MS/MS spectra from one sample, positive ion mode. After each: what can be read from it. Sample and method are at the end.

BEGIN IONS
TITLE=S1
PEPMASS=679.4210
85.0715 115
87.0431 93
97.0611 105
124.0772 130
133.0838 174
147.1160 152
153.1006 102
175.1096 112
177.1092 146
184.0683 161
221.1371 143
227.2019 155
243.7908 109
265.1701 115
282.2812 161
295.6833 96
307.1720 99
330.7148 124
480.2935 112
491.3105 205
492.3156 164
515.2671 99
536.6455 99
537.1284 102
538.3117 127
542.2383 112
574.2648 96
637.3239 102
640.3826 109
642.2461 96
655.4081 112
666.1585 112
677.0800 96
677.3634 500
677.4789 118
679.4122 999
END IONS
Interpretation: Ion formula probably C39H60NaO8+. This scan alone may not settle the call. Some main peaks are unassigned, so the spectrum may be mixed. It comes off at 336 s.

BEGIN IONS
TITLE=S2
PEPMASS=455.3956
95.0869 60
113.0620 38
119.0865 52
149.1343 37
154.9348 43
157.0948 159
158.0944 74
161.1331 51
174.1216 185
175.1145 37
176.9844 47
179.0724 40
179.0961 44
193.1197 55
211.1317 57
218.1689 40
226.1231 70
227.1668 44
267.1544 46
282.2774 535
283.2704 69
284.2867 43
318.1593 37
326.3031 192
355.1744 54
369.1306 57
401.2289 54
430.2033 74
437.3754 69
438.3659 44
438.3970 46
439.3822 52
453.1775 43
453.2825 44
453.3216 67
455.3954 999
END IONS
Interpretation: Ion formula probably C25H51N4O3+. It comes off at 337 s.

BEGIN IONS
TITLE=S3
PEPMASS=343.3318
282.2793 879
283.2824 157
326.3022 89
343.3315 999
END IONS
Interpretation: The ion is C20H43N2O2+. This scan alone may not settle the call. It comes off at 338 s.
